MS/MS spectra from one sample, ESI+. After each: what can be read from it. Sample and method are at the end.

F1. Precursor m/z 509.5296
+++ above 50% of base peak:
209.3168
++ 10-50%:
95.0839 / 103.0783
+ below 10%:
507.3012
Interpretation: Ion formula probably C34H69O2+. Much of the strong signal is not assigned to this ion. Elutes at 113 s.

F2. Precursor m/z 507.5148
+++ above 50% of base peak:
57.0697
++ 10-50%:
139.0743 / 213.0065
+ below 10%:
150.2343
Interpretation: Ion formula probably C34H67O2+. Elutes at 124 s.
Possible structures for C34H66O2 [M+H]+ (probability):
- 1-O-hexadecyl (9Z)-octadecenoate, CCCCCCCCC=CCCCCCCCC(=O)OCCCCCCCCCCCCCCCC: 32%
- something else: 68%
Peaks:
- 57.0697 C4H9+

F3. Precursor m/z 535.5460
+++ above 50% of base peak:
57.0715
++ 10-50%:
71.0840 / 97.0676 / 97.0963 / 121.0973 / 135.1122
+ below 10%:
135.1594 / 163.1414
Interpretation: Ion formula probably C36H71O2+. Elutes at 150 s.
Possible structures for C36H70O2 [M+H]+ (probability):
- Oleyl stearate, CCCCCCCCC=CCCCCCCCCOC(=O)CCCCCCCCCCCCCCCCC: 20%
- 1-O-octadecyl (9Z)-octadecenoate, CCCCCCCCC=CCCCCCCCC(=O)OCCCCCCCCCCCCCCCCCC: 6%
- 1-O-16-methylheptadecyl oleate, CCCCCCCCC=CCCCCCCCC(=O)OCCCCCCCCCCCCCCCC(C)C: 4%
- Palmitoleyl arachidate, CCCCCCC=CCCCCCCCCOC(=O)CCCCCCCCCCCCCCCCCCC: 4%
- something else: 66%
Peaks:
- 57.0715 C4H9+
- 71.0840 C5H11+

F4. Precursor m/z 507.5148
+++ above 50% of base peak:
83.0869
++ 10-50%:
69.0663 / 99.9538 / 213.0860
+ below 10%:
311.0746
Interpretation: Ion formula probably C34H67O2+. Elutes at 245 s.
Possible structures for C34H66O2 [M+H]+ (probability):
- 1-O-hexadecyl (9Z)-octadecenoate, CCCCCCCCC=CCCCCCCCC(=O)OCCCCCCCCCCCCCCCC: 35%
- Oleyl palmitate, CCCCCCCCC=CCCCCCCCCOC(=O)CCCCCCCCCCCCCCC: 4%
- something else: 61%
Peaks:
- 83.0869 C6H11+

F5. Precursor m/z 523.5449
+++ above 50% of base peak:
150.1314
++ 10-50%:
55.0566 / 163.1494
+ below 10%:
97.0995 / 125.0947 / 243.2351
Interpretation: Fragments with one fitting formula: 163.1494 C12H19+, 97.0995 C7H13+. Elutes at 390 s.

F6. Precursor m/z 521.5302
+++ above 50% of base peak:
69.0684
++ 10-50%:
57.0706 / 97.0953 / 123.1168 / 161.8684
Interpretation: Ranked ion formulas (unconfirmed): C35H69O2+ (score 0.80, explains 70%). Assuming C35H69O2+: assigned ions: 123.1168 C9H15+, 69.0684 C5H9+, 57.0706 C4H9+. Elutes at 414 s.

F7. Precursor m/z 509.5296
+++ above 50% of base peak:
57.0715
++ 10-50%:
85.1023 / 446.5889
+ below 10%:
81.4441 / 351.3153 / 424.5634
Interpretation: Composition C34H69O2+; not identified further. Class: Fatty Acyls. Elutes at 479 s.
Possible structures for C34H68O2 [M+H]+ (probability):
- Heptadecyl heptadecanoate, CCCCCCCCCCCCCCCCCOC(=O)CCCCCCCCCCCCCCCC: 10%
- 1-O-hexadecyl octadecanoate, CCCCCCCCCCCCCCCCCC(=O)OCCCCCCCCCCCCCCCC: 5%
- 14-methylpentadecyl octadecanoate, CCCCCCCCCCCCCCCCCC(=O)OCCCCCCCCCCCCCC(C)C: 3%
- 1-O-octadecanyl hexadecanoate, CCCCCCCCCCCCCCCCCCOC(=O)CCCCCCCCCCCCCCC: 3%
- something else: 79%
Peaks:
- 57.0715 C4H9+
- 85.1023 C6H13+

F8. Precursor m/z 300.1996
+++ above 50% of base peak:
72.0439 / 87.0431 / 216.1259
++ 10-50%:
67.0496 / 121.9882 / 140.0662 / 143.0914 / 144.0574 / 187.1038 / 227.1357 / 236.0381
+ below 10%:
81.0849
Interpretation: Fragments with one fitting formula: 87.0431 C4H7O2+, 72.0439 C3H6NO+. Elutes at 543 s.

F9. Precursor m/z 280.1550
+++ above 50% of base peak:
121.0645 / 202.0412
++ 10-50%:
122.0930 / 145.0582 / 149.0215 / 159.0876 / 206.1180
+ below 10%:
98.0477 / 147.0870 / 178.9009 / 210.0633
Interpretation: Ion formula probably C15H22NO4+. Elutes at 617 s.
Peaks:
- 121.0645 C8H9O+
- 206.1180 C12H16NO2+ (loss of C3H6O2)

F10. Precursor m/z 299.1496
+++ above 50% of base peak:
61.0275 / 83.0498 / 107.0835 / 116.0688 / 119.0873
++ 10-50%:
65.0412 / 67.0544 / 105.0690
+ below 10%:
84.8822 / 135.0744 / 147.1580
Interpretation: Mass differences fit C6H12O6 to 119.0873. Fragments with one fitting formula: 116.0688 C5H10NO2+, 61.0275 C2H5O2+. Ranked ion formulas (unconfirmed): C16H19N4O2+ (score 0.35, explains 82%). Elutes at 691 s.

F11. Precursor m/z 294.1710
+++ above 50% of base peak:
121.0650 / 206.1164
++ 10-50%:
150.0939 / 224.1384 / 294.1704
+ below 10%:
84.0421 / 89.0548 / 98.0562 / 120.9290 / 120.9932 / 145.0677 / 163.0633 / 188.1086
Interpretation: Ranked ion formulas (unconfirmed): C16H24NO4+ (score 0.67, explains 65%). Assuming C16H24NO4+: main product ions: 206.1164 C12H16NO2+, 188.1086 C12H14NO+, 121.0650 C8H9O+. Elutes at 719 s.

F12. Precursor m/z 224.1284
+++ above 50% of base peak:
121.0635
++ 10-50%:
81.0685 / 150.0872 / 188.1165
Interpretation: Ion formula probably C12H18NO3+. Elutes at 728 s.
Peaks:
- 81.0685 C6H9+
- 121.0635 C8H9O+

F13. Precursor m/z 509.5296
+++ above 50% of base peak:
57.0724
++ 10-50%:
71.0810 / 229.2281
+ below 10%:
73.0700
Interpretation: Ion formula probably C34H69O2+. Much of the strong signal is not assigned to this ion. Elutes at 756 s.

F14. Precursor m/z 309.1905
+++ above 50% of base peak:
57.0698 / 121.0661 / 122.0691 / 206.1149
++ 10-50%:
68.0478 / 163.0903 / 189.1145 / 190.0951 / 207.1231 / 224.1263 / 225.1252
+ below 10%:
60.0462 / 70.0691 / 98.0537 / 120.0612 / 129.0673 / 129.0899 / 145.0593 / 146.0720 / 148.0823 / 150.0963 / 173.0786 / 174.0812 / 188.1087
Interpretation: Fragments with one fitting formula: 145.0593 C5H9N2O3+, 60.0462 C2H6NO+, 57.0698 C4H9+. Elutes at 801 s.

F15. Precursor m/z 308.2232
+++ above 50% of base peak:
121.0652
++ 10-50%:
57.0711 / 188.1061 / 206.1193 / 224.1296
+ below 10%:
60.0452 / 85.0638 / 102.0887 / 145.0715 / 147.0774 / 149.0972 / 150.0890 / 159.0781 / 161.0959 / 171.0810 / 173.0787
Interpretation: Likely formula C18H29NO3 ([M+H]+, ion C18H30NO3+). Class: Phenol ethers. Elutes at 802 s.
Peaks:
- 57.0711 C4H9+
- 121.0652 C8H9O+
- 206.1193 C12H16NO2+
- 224.1296 C12H18NO3+ (loss of C6H12)

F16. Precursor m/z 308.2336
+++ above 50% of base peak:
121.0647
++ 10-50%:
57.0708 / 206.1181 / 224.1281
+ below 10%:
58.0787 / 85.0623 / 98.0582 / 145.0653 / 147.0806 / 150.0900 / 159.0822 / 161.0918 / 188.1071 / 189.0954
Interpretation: Fragments with one fitting formula: 57.0708 C4H9+. Ranked ion formulas (unconfirmed): C17H30N3O2+ (score 0.26, explains 66%). Elutes at 804 s.

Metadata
Organism: Streptomyces sp.
Mass spectrometer: 6530A Q-TOF LC/MS
Preparation in this study: Bacterial extracts at 300 ng/uL, 2 uL injection, reverse phase C18 LC, positive electrospray ionization on an Agilent 6530A Q-TOF.
Sample: strain: CC228A; latitude and longitude as deposited: 26.59 N, 102.03 W
Study: Mexican Actinobacterial Isolates
Keywords: Streptomyces, Nocardia, Natural products
